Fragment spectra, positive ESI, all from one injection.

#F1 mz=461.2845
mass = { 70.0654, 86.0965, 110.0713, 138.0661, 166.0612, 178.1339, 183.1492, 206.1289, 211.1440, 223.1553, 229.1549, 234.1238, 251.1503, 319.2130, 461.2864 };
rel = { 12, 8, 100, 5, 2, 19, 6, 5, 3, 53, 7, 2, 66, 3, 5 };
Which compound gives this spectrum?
Fragments with one fitting formula: 86.0965 C5H12N+, 70.0654 C4H8N+. Observed at 4.1 min.

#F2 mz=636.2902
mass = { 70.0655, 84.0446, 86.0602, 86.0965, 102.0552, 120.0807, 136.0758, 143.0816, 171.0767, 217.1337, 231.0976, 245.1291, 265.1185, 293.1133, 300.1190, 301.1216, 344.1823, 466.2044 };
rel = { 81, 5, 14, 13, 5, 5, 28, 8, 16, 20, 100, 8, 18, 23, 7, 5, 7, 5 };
label = ["C4H8N+", "C4H6NO+", "C4H8NO+", "C5H12N+", "C4H8NO2+", "C8H10N+", "C8H10NO+", "C6H11N2O2+", "C7H11N2O3+", "C13H17N2O+", "C9H15N2O5+", "C14H17N2O2+", "C13H17N2O4+", "C14H17N2O5+", "C12H18N3O6+", "C21H17O2+", "C15H26N3O6+", ""]
What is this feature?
Likely formula C29H41N5O11 ([M+H]+, ion C29H42N5O11+). This scan alone may not settle the call. Confidence 0.73. Observed at 4.3 min.

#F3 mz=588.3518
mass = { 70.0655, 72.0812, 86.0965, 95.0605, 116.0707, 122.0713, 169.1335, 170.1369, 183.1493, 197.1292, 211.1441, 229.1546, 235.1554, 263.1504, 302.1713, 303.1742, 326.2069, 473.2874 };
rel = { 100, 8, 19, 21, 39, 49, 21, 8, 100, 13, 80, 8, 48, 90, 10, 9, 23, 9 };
label = ["C4H8N+", "C4H10N+", "C5H12N+", "C5H7N2+", "C5H10NO2+", "C6H8N3+", "C9H17N2O+", "", "C10H19N2O+", "C10H17N2O2+", "C11H19N2O2+", "C11H21N2O3+", "", "", "", "C22H23O+", "", ""]
Which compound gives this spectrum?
Tentative composition C29H46N7O6+. This scan alone may not settle the call. Confidence 0.71. Observed at 4.3 min.

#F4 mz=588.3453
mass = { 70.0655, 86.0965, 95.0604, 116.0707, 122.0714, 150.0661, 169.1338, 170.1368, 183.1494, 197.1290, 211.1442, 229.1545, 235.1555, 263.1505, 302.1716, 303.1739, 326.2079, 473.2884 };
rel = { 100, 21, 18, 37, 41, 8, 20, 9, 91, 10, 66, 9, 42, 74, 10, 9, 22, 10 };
label = ["C4H8N+", "C5H12N+", "C5H7N2+", "C5H10NO2+", "C6H8N3+", "C7H8N3O+", "C9H17N2O+", "", "C10H19N2O+", "C10H17N2O2+", "C11H19N2O2+", "C11H21N2O3+", "", "", "", "C22H23O+", "", ""]
Which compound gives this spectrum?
Likely formula C29H45N7O6 ([M+H]+, ion C29H46N7O6+). Confidence 0.70. Observed at 4.3 min.

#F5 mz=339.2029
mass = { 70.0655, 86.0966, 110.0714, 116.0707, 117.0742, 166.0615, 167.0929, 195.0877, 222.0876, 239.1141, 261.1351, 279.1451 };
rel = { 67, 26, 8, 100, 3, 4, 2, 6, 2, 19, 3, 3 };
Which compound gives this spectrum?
Fragments with one fitting formula: 116.0707 C5H10NO2+, 86.0966 C5H12N+, 70.0655 C4H8N+. Often a marker: 86.0966 (leucine or isoleucine immonium), 70.0655 (proline immonium); isomers are possible. Candidate ion formulas, none certain: C16H27N4O4+ (score 0.17, explains 95%). Observed at 4.3 min.

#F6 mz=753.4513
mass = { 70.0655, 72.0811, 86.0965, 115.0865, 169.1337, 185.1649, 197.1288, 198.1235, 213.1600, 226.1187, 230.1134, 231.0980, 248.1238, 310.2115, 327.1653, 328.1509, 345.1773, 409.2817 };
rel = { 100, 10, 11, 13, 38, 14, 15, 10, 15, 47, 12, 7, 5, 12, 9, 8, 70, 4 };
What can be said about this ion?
Fragments with one fitting formula: 115.0865 C5H11N2O+, 86.0965 C5H12N+, 72.0811 C4H10N+, 70.0655 C4H8N+. Often a marker: 70.0655 (proline immonium); isomers are possible. Observed at 4.3 min.

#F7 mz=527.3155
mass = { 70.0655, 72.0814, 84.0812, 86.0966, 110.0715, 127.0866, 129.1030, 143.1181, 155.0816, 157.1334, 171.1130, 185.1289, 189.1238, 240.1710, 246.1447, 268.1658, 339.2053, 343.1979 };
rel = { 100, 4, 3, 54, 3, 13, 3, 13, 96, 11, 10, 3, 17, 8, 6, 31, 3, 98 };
label = ["C4H8N+", "C4H10N+", "", "C5H12N+", "", "C6H11N2O+", "", "C7H15N2O+", "C7H11N2O2+", "C8H17N2O+", "C8H15N2O2+", "", "C8H17N2O3+", "C12H22N3O2+", "C10H20N3O4+", "C13H22N3O3+", "", "C15H27N4O5+"]
What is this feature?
Likely formula C24H42N6O7 ([M+H]+, ion C24H43N6O7+). Likely class: Polypeptides. Confidence 0.84. Observed at 4.3 min.

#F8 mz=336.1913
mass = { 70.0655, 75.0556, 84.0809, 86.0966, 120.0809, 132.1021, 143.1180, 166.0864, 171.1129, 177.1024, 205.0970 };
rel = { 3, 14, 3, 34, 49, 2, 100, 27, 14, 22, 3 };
label = ["", "C2H7N2O+", "", "C5H12N+", "C8H10N+", "", "C7H15N2O+", "C9H12NO2+", "C8H15N2O2+", "C10H13N2O+", ""]
What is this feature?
[M+H]+ of C17H25N3O4; a weak lead is Gly-Leu-Phe, CC(C)CC(NC(=O)CN)C(=O)NC(Cc1ccccc1)C(=O)O or something close to it. Confidence 0.52. Observed at 4.3 min.
Structure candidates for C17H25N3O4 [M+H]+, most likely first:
- Gly-Leu-Phe, CC(C)CC(NC(=O)CN)C(=O)NC(Cc1ccccc1)C(=O)O, p=0.29
- Gly-Phe-Leu, CC(C)CC(NC(=O)C(Cc1ccccc1)NC(=O)CN)C(=O)O, p=0.05
- Gly-Phe-Ile, CCC(C)C(NC(=O)C(Cc1ccccc1)NC(=O)CN)C(=O)O, p=0.05
- Gly-Ile-Phe, CCC(C)C(NC(=O)CN)C(=O)NC(Cc1ccccc1)C(=O)O, p=0.05
- other, p=0.56

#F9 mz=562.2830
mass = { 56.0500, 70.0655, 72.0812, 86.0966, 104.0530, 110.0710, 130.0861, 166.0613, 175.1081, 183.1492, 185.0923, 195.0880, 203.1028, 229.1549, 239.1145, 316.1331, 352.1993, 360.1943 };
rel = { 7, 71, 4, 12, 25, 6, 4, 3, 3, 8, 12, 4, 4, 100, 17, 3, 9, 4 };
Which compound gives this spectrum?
Fragments with one fitting formula: 86.0966 C5H12N+, 70.0655 C4H8N+, 56.0500 C3H6N+. Often a marker: 70.0655 (proline immonium); isomers are possible. Observed at 4.4 min.

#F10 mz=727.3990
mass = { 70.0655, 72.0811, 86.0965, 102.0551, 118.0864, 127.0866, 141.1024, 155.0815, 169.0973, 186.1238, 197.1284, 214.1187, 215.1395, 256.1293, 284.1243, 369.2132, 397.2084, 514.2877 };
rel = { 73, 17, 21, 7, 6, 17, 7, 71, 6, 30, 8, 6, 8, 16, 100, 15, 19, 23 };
label = ["C4H8N+", "C4H10N+", "C5H12N+", "C4H8NO2+", "C5H12NO2+", "C6H11N2O+", "C7H13N2O+", "C7H11N2O2+", "C8H13N2O2+", "C8H16N3O2+", "C10H17N2O2+", "C9H16N3O3+", "C10H19N2O3+", "", "", "", "", ""]
What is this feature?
Tentative composition C32H55N8O11+. Confidence 0.64. Observed at 4.4 min.

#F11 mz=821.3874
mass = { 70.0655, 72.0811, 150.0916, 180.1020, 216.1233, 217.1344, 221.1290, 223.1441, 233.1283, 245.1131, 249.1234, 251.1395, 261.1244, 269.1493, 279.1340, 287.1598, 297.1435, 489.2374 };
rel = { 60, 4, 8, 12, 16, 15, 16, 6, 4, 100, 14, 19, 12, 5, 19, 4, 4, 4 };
label = ["C4H8N+", "C4H10N+", "C9H12NO+", "C10H14NO2+", "", "C13H17N2O+", "C12H17N2O2+", "C12H19N2O2+", "C13H17N2O2+", "", "C13H17N2O3+", "C13H19N2O3+", "C14H17N2O3+", "", "", "", "C14H21N2O5+", ""]
What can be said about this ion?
Tentative composition C38H57N6O14+. Confidence 0.72. Observed at 4.4 min.

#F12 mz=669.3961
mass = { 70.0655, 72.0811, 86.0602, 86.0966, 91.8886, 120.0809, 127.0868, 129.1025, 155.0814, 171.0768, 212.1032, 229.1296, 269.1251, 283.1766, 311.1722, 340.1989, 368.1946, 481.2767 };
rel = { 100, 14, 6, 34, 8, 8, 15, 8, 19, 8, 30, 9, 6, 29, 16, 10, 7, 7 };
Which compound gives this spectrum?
Fragments with one fitting formula: 120.0809 C8H10N+, 86.0966 C5H12N+, 86.0602 C4H8NO+, 72.0811 C4H10N+, 70.0655 C4H8N+. Often a marker: 86.0966 (leucine or isoleucine immonium), 70.0655 (proline immonium); isomers are possible. Observed at 4.4 min.

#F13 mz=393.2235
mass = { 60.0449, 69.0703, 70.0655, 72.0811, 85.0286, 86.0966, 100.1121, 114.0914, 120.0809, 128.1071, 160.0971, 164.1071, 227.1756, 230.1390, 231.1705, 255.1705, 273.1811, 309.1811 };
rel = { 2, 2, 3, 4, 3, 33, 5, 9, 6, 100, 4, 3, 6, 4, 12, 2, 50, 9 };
label = ["", "", "", "C4H10N+", "", "C5H12N+", "C6H14N+", "C6H12NO+", "C8H10N+", "C7H14NO+", "C7H14NO3+", "", "C12H23N2O2+", "", "C11H23N2O3+", "", "C13H25N2O4+", "C16H25N2O4+ (loss of CH8O4)"]
What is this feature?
Likely formula C17H32N2O8 ([M+H]+, ion C17H33N2O8+). Likely class: Carboxylic acids and derivatives. Confidence 0.88. Observed at 4.4 min.

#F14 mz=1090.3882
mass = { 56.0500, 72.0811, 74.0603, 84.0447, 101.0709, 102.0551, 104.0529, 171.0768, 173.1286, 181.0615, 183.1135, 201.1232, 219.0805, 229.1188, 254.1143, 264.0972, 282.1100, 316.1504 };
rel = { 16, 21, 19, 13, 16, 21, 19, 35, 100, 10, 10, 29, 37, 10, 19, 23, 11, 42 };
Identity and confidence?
Fragments with one fitting formula: 102.0551 C4H8NO2+, 101.0709 C4H9N2O+, 84.0447 C4H6NO+, 74.0603 C3H8NO+, 72.0811 C4H10N+, 56.0500 C3H6N+. Observed at 4.5 min.

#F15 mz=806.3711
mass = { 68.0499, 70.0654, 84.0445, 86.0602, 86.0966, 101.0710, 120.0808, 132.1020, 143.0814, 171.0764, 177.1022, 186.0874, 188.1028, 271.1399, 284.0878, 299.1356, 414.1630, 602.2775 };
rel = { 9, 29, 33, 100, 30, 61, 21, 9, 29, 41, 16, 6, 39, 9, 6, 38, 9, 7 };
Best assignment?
Fragments with one fitting formula: 120.0808 C8H10N+, 101.0710 C4H9N2O+, 86.0966 C5H12N+, 86.0602 C4H8NO+, 84.0445 C4H6NO+, 70.0654 C4H8N+, 68.0499 C4H6N+. Often a marker: 120.0808 (phenylalanine immonium), 86.0966 (leucine or isoleucine immonium), 84.0445 (glutamate or glutamine fragment); isomers are possible. Observed at 4.5 min.

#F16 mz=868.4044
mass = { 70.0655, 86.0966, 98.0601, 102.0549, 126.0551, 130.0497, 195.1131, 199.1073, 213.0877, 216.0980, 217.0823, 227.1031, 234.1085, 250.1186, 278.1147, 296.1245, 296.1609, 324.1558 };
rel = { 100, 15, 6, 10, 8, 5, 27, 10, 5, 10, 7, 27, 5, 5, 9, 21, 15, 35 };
label = ["C4H8N+", "C5H12N+", "C5H8NO+", "C4H8NO2+", "C6H8NO2+", "C5H8NO3+", "C10H15N2O2+", "C9H15N2O3+", "", "", "", "", "", "C12H16N3O3+", "", "", "", ""]
Best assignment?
Likely formula C37H57N9O15 ([M+H]+, ion C37H58N9O15+). Likely class: Polypeptides. Confidence 0.87. Observed at 4.5 min.

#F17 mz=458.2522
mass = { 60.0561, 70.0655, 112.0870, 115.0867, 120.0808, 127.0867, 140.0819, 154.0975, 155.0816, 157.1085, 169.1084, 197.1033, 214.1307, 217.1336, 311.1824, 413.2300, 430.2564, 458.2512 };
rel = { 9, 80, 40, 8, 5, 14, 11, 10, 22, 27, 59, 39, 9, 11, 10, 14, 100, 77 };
label = ["", "C4H8N+", "C5H10N3+", "C5H11N2O+", "C8H10N+", "C6H11N2O+", "C6H10N3O+", "C7H12N3O+", "C7H11N2O2+", "C6H13N4O+", "C7H13N4O+", "C8H13N4O2+", "C8H16N5O2+", "C13H17N2O+", "C13H23N6O3+", "C21H29N6O3+ (loss of CH3NO)", "C21H32N7O3+ (loss of CO)", "precursor"]
Which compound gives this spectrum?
Tentative composition C22H32N7O4+. Confidence 0.80. Observed at 4.6 min.
Structure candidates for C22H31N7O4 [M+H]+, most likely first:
- N=C(N)NCCCC1NC(=O)CNC(=O)C2CCCN2C(=O)C(Cc2ccccc2)NC1=O (in silico), p=0.08
- N=C(N)NCCCC1NC(=O)C(Cc2ccccc2)NC(=O)C2CCCN2C(=O)CNC1=O (in silico), p=0.04
- other, p=0.88

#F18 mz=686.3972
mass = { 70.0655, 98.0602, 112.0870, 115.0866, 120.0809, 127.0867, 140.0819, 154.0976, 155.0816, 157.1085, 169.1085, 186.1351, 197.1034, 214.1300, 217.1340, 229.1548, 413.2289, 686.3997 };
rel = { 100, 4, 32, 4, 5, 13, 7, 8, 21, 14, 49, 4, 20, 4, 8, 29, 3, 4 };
label = ["C4H8N+", "", "C5H10N3+", "", "C8H10N+", "C6H11N2O+", "C6H10N3O+", "C7H12N3O+", "C7H11N2O2+", "C6H13N4O+", "C7H13N4O+", "", "", "", "C13H17N2O+", "C11H21N2O3+", "", "precursor"]
Annotation?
[M+H]+ of C33H51N9O7; a weak lead is CCC(C)C(NC(=O)C1CCCN1C(=O)C(Cc1ccccc1)NC(=O)C1CCCN1C(=O)CNC(=O)C(N)CCCNC(=N)N)C(=O)O or something close to it. Likely class: Polypeptides. Confidence 0.60. Observed at 4.6 min.
Structure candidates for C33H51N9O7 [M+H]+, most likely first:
- CCC(C)C(NC(=O)C1CCCN1C(=O)C(Cc1ccccc1)NC(=O)C1CCCN1C(=O)CNC(=O)C(N)CCCNC(=N)N)C(=O)O, p=0.60
- other, p=0.40

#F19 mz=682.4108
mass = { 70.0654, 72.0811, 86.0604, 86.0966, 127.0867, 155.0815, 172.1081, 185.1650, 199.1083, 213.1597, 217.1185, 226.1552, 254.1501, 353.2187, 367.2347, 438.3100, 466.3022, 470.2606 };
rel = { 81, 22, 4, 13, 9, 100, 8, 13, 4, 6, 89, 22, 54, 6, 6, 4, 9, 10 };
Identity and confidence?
Fragments with one fitting formula: 86.0966 C5H12N+, 72.0811 C4H10N+, 70.0654 C4H8N+. Often a marker: 70.0654 (proline immonium); isomers are possible. Observed at 4.6 min.

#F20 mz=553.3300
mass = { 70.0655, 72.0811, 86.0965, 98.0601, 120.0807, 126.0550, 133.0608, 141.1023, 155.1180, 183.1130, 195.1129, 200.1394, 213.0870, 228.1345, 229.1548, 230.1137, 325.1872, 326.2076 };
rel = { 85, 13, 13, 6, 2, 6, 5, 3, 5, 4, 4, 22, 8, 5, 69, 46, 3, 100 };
label = ["C4H8N+", "C4H10N+", "C5H12N+", "C5H8NO+", "", "C6H8NO2+", "C4H9N2O3+", "", "C8H15N2O+", "", "C10H15N2O2+", "C9H18N3O2+", "", "C10H18N3O3+", "C11H21N2O3+", "C9H16N3O4+", "", "C16H28N3O4+"]
Annotation?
[M+H]+ of C26H44N6O7; a weak lead is CCC(C)C(NC(=O)C(N)CC(N)=O)C(=O)N1CCCC1C(=O)N1CCCC1C(=O)NC(CC(C)C)C(=O)O or something close to it. This scan alone may not settle the call. Confidence 0.51. Observed at 4.6 min.
Structure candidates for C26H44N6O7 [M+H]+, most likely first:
- CCC(C)C(NC(=O)C(N)CC(N)=O)C(=O)N1CCCC1C(=O)N1CCCC1C(=O)NC(CC(C)C)C(=O)O, p=0.25
- CCC(C)C(NC(=O)C1CCCN1C(=O)C1CCCN1C(=O)C(NC(=O)C(N)CC(N)=O)C(C)CC)C(=O)O (in silico), p=0.07
- other, p=0.68

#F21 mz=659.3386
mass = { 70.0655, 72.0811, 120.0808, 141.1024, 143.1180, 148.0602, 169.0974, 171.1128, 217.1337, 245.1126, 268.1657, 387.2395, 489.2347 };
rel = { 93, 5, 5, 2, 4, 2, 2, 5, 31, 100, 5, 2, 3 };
label = ["C4H8N+", "C4H10N+", "C8H10N+", "", "", "", "", "C8H15N2O2+", "C13H17N2O+", "", "C13H22N3O3+", "", ""]
Identity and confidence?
[M+H]+ of C32H46N6O9; probably CC(NC(=O)C(N)C(C)C)C(=O)N1CCCC1C(=O)NC(Cc1ccccc1)C(=O)N1CCCC1C(=O)NC(CCC(=O)O)C(=O)O or a near isomer. Likely class: Carboxylic acids and derivatives. Confidence 0.74. Observed at 4.6 min.
Structure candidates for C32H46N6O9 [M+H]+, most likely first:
- CC(NC(=O)C(N)C(C)C)C(=O)N1CCCC1C(=O)NC(Cc1ccccc1)C(=O)N1CCCC1C(=O)NC(CCC(=O)O)C(=O)O, p=0.74
- other, p=0.26

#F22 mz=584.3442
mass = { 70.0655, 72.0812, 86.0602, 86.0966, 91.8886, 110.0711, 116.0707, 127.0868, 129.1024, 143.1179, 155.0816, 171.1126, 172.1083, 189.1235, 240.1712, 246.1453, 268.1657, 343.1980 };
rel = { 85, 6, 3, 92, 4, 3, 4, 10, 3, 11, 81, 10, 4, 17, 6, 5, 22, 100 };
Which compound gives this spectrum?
Fragments with one fitting formula: 86.0966 C5H12N+, 72.0812 C4H10N+, 70.0655 C4H8N+. Often a marker: 86.0966 (leucine or isoleucine immonium), 70.0655 (proline immonium); isomers are possible. Observed at 4.6 min.

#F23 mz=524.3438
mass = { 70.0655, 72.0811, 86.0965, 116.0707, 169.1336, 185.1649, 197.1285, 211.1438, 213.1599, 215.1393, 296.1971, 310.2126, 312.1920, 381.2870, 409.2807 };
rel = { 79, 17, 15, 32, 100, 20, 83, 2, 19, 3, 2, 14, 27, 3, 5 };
label = ["C4H8N+", "C4H10N+", "C5H12N+", "C5H10NO2+", "C9H17N2O+", "C10H21N2O+", "C10H17N2O2+", "", "C11H21N2O2+", "", "", "C16H28N3O3+", "C15H26N3O4+", "", "C21H37N4O4+"]
What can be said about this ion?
[M+H]+ of C26H45N5O6; a weak lead is CC(C)CC(NC(=O)C(N)C(C)C)C(=O)N1CCCC1C(=O)NC(C(=O)N1CCCC1C(=O)O)C(C)C or something close to it. Likely class: Polypeptides. Confidence 0.61. Observed at 4.6 min.
Structure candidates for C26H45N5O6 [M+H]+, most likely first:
- CC(C)CC(NC(=O)C(N)C(C)C)C(=O)N1CCCC1C(=O)NC(C(=O)N1CCCC1C(=O)O)C(C)C, p=0.61
- CCC(C)C(NC(=O)C(N)C(C)C)C(=O)N1CCCC1C(=O)NC(C(=O)N1CCCC1C(=O)O)C(C)C (in silico), p=0.03
- other, p=0.36

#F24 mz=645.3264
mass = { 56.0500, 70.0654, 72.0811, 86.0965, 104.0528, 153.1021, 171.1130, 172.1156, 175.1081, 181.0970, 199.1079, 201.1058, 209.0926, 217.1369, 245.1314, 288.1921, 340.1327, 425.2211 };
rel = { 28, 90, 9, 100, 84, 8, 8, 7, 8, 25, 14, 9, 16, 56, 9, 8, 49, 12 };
label = ["C3H6N+", "C4H8N+", "C4H10N+", "C5H12N+", "C4H10NS+", "C8H13N2O+", "C8H15N2O2+", "C9H18NS+", "C7H15N2O3+", "C9H13N2O2+", "C9H15N2O3+", "C9H17N2OS+", "C10H13N2O3+", "C10H21N2OS+", "", "C13H26N3O4+", "", ""]
Which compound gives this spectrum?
Tentative composition C28H49N6O9S+. Confidence 0.59. Observed at 4.7 min.
Structure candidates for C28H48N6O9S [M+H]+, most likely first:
- CCC(C)C(NC(=O)C(CCSC)NC(=O)C1CCCN1C(=O)C(N)CCC(=O)O)C(=O)NCC(=O)NC(C(=O)O)C(C)C, p=0.19
- other, p=0.81

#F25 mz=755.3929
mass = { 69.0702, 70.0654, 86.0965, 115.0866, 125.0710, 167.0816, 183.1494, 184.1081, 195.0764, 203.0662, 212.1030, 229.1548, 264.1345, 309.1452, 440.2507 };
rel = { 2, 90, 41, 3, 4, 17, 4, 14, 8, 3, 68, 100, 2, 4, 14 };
label = ["", "C4H8N+", "C5H12N+", "", "", "C8H11N2O2+", "", "C8H14N3O2+", "C9H11N2O3+", "", "C9H14N3O3+", "C11H21N2O3+", "", "", ""]
Annotation?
Likely formula C33H54N8O12 ([M+H]+, ion C33H55N8O12+). Confidence 0.87. Observed at 4.7 min.

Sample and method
Acquired on: Q Exactive
Study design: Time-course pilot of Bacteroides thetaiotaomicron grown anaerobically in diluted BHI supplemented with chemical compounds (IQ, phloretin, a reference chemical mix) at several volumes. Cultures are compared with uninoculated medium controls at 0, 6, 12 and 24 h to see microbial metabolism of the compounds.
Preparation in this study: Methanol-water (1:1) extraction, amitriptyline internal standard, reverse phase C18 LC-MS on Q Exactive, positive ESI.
Sample metadata: extract: methanol-water (1:1); run type: medium control; method: C18 reverse phase, positive ESI, Q Exactive; setting: anaerobic; treatment: none (BHI only); time: 0 h; medium: diluted BHI
Dataset: Bacteroides thetaiotaomicron
Keywords: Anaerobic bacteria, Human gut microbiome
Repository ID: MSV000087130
